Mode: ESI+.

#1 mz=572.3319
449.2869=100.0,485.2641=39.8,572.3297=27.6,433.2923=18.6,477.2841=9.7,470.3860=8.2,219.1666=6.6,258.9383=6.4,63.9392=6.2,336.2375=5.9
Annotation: Best ion formula, uncertain: C27H52NNaO8P+. This ion alone may not settle the call. Elutes at 327 s.

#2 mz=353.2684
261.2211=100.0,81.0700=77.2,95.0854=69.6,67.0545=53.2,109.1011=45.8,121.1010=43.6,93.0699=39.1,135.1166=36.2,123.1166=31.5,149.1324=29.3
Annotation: Fragments: 261.2211 C18H29O+, 121.1010 C9H13+, 109.1011 C8H13+, 95.0854 C7H11+, 81.0700 C6H9+, 67.0545 C5H7+. A weak lead: MG 18:3, C21H36O4, [M+H]+. Elutes at 317 s.

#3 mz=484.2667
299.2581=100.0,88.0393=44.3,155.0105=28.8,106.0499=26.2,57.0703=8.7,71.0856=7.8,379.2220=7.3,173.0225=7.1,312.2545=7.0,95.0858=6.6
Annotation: A weak lead: LPS 15:0, C21H42NO9P, [M+H]+. Elutes at 344 s.

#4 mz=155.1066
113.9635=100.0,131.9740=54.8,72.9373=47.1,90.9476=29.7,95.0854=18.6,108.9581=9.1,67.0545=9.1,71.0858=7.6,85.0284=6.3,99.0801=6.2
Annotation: Precursor loses C2H4O2 to 95.0854. Peaks explained: 95.0854 C7H11+, 67.0545 C5H7+. Ion C9H15O2+, likely [M+H]+ of C9H14O2; structure open. Much of the strong signal is not assigned to this ion. Elutes at 238 s.

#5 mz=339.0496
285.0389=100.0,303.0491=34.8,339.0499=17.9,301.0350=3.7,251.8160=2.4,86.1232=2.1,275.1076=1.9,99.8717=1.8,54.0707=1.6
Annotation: Best ion formula, uncertain: C18H11O7+. Elutes at 258 s.

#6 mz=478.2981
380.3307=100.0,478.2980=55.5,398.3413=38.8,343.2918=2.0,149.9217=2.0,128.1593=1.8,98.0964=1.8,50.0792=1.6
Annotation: Precursor loses SO3 to 398.3413. Best ion formula, uncertain: C27H44NO4S+. Elutes at 254 s.

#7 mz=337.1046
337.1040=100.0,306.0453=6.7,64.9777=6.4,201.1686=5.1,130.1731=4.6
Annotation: Best ion formula, uncertain: C18H18NaO5+. This scan alone may not settle the call. Elutes at 320 s.

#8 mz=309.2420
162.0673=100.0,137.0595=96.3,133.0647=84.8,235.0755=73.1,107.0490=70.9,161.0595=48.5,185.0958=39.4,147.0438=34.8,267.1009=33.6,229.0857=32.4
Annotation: Best ion formula, uncertain: C19H33O3+. Elutes at 308 s.

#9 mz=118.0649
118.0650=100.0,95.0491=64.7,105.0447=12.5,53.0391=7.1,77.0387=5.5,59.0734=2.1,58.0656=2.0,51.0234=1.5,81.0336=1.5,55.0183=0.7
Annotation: Fragment formulas: 77.0387 C6H5+, 53.0391 C4H5+. Best ion formula, uncertain: C8H8N+. Elutes at 348 s.

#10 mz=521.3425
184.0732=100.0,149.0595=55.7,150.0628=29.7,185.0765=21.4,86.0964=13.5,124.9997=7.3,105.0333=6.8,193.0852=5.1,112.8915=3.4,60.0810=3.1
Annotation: The ion is C26H51NO7P+. The selected precursor is its M+1 isotope peak. Elutes at 359 s.

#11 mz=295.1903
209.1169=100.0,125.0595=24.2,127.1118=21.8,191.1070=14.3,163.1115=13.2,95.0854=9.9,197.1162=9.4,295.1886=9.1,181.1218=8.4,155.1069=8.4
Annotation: Peaks explained: 209.1169 C12H17O3+, 125.0595 C7H9O2+. Ion C17H27O4+, likely [M+H]+ of C17H26O4; structure open. Elutes at 241 s.

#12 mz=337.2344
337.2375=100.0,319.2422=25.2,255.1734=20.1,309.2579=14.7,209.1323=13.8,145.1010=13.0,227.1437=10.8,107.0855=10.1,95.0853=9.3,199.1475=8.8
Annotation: By mass alone: 107.0855 C8H11+, 95.0853 C7H11+. No confident formula. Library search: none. Elutes at 328 s.

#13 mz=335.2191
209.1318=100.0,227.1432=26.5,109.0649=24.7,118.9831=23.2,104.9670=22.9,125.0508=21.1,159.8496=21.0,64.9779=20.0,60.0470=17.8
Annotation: Best ion formula, uncertain: C18H32NaO4+. Elutes at 300 s.

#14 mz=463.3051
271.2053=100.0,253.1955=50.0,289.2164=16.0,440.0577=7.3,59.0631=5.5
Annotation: Best ion formula, uncertain: C27H43O6+. Elutes at 302 s.

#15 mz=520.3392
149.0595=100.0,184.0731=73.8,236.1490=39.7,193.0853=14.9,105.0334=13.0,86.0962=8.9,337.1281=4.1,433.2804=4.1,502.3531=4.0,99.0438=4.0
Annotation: Fragments: 193.0853 C11H13O3+, 184.0731 C5H15NO4P+, 149.0595 C9H9O2+, 105.0334 C7H5O+. Ion C26H51NO7P+, likely [M+H]+ of C26H50NO7P; structure open. Elutes at 360 s.

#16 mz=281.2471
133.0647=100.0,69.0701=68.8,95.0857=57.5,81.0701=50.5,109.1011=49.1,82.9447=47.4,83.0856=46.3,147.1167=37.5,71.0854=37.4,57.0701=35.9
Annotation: The ion is C18H33O2+. Elutes at 354 s.
Possible structures for C18H32O2 [M+H]+ (probability): 2-tridecyl-2,3-dihydropyran-6-one, CCCCCCCCCCCCCC1CC=CC(=O)O1 0.06; 2-tetradecyl-2H-furan-5-one, CCCCCCCCCCCCCCC1C=CC(=O)O1 0.05; other 0.89

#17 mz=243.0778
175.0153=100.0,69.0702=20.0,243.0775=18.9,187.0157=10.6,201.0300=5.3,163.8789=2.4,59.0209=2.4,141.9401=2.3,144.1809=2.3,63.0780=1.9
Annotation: Precursor loses C4H8 to 187.0157, C5H8 to 175.0153. Fragment formulas: 201.0300 C8H10O4P+, 187.0157 C7H8O4P+, 175.0153 C6H8O4P+, 69.0702 C5H9+. Ion C11H16O4P+, likely [M+H]+ of C11H15O4P; structure open. Elutes at 258 s.
Possible structures for C11H15O4P [M+H]+ (probability): CC1(C)COP(=O)(Oc2ccccc2)OC1 0.49; CC1(C)CCOP(=O)(Oc2ccccc2)O1 0.08; CC1CC(C)OP(=O)(Oc2ccccc2)O1 0.03; other 0.40

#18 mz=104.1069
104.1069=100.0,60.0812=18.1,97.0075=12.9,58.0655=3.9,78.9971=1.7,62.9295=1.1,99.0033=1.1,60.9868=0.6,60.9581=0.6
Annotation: Precursor loses C2H6O to 58.0655. [M]+ of C5H14NO; probably Choline, C[N+](C)(C)CCO or a near isomer. Elutes at 285 s.
Possible structures for C5H14NO [M]+ (probability): Choline, C[N+](C)(C)CCO 0.47; other 0.53

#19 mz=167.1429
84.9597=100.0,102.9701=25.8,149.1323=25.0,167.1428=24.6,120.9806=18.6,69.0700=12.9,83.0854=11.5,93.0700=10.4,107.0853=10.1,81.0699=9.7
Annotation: Precursor loses H2O to 149.1323. Fragments: 149.1323 C11H17+, 93.0700 C7H9+, 83.0854 C6H11+, 69.0700 C5H9+. The ion is C11H19O+. Much of the strong signal is not assigned to this ion. Elutes at 267 s.

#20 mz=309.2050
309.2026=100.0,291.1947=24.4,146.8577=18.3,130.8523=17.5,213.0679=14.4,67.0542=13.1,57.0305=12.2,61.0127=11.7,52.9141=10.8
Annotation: Precursor loses H2O to 291.1947. The ion is C18H29O4+. This scan alone may not settle the call. Elutes at 294 s.

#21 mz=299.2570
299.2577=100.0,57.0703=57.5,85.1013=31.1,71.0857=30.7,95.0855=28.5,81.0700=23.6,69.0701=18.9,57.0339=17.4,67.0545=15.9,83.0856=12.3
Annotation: Fragment formulas: 85.1013 C6H13+, 57.0703 C4H9+. Probably MG 15:0, C18H36O4, as [M+H-H2O]+. Elutes at 349 s.

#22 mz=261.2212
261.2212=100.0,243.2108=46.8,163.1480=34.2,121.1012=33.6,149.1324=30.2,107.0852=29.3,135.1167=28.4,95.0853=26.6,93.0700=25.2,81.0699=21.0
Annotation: Precursor loses H2O to 243.2108. Fragment formulas: 243.2108 C18H27+, 163.1480 C12H19+, 121.1012 C9H13+. A weak lead: FA 18:3, C18H30O2, [M+H-H2O]+. Elutes at 366 s.

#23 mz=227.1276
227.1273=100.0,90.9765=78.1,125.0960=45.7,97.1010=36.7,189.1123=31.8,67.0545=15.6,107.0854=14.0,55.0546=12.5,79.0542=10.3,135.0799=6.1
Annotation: Peaks explained: 189.1123 C9H17O4+, 125.0960 C8H13O+, 97.1010 C7H13+, 67.0545 C5H7+. The ion is C12H19O4+. Elutes at 279 s.

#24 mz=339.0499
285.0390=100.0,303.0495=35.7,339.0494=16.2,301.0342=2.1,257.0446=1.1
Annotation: Best ion formula, uncertain: C18H11O7+. Elutes at 289 s.

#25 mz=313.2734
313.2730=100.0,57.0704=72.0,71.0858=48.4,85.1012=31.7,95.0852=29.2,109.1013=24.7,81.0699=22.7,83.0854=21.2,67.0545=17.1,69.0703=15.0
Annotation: Assigned ions: 109.1013 C8H13+, 95.0852 C7H11+, 85.1012 C6H13+, 81.0699 C6H9+, 71.0858 C5H11+, 57.0704 C4H9+. Probably MG 16:0, C19H38O4, as [M+H-H2O]+. Elutes at 363 s.

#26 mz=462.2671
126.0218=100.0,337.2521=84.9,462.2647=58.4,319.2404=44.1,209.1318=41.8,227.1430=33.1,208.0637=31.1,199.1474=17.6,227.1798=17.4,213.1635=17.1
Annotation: Main product ions: 337.2521 C24H33O+, 126.0218 C2H8NO3S+. Best ion formula, uncertain: C26H40NO4S+. Elutes at 248 s.

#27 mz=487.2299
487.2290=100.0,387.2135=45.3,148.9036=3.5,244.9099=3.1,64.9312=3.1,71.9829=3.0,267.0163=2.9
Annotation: Best ion formula, uncertain: C25H36NaO8+. Elutes at 357 s.

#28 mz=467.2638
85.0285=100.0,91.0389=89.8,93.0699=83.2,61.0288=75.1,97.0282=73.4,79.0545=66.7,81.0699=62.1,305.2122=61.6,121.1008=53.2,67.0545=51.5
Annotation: Probably MGMG 16:4, C25H40O9, as [M+H-H2O]+. Elutes at 316 s.

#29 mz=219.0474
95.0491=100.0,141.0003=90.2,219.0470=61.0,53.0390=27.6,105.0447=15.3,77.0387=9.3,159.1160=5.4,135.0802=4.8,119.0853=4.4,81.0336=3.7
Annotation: Precursor loses C6H6 to 141.0003. [M+H]+ of C12H10O2S, probably Diphenylsulfone, O=S(=O)(c1ccccc1)c1ccccc1. Class: Benzene and substituted derivatives. Elutes at 287 s.
Possible structures for C12H10O2S [M+H]+ (probability): Diphenylsulfone, O=S(=O)(c1ccccc1)c1ccccc1 0.89; other 0.11

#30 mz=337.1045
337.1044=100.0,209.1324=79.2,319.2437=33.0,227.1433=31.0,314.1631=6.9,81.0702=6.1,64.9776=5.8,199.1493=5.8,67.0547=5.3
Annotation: Best ion formula, uncertain: C18H18NaO5+. This spectrum alone may not be enough to confirm it. Elutes at 296 s.

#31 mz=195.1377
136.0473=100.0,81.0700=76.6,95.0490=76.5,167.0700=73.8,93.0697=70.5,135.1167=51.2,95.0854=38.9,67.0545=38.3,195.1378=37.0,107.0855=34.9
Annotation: Precursor loses C2H4O2 to 135.1167. The ion is C12H19O2+. Elutes at 340 s.

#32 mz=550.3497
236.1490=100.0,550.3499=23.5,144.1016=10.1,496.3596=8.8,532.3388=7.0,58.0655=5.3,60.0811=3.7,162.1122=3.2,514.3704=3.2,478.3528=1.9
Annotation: A weak lead: LPC 19:2;O, C27H52NO8P, [M+H]+. This scan alone may not settle the call. Elutes at 326 s.

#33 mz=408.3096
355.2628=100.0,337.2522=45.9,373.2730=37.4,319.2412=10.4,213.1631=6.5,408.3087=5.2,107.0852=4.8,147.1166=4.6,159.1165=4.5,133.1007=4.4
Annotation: Precursor loses H2O + NH3 to 373.2730. Fragment formulas: 373.2730 C24H37O3+, 355.2628 C24H35O2+, 337.2522 C24H33O+. [M+NH4]+ of C24H38O4; probably 7alpha-hydroxy-3-oxo-5beta-cholan-24-oate, CC(CCC(=O)O)C1CCC2C3C(O)CC4CC(=O)CCC4(C)C3CCC12C or a near isomer. Class: Steroids and steroid derivatives. Elutes at 351 s.
Possible structures for C24H38O4 [M+NH4]+ (probability): 12alpha-hydroxy-3-oxo-5beta-cholan-24-oate, CC(CCC(=O)O)C1CCC2C3CCC4CC(=O)CCC4(C)C3CC(O)C12C 0.28; 7alpha-hydroxy-3-oxo-5beta-cholan-24-oate, CC(CCC(=O)O)C1CCC2C3C(O)CC4CC(=O)CCC4(C)C3CCC12C 0.21; CC(CCC(=O)O)C1CCC2C3CC(=O)C4CC(O)CCC4(C)C3CCC12C 0.03; other 0.48

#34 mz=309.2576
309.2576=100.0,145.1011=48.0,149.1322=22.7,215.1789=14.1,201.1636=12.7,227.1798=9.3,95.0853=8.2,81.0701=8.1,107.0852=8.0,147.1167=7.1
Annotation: Best ion formula, uncertain: C23H33+. This spectrum alone may not be enough to confirm it. Elutes at 328 s.

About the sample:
MS platform: Q Exactive
Sample metadata: method: C18 reversed-phase, positive mode, Q Exactive DDA; run type: pooled QC
Study: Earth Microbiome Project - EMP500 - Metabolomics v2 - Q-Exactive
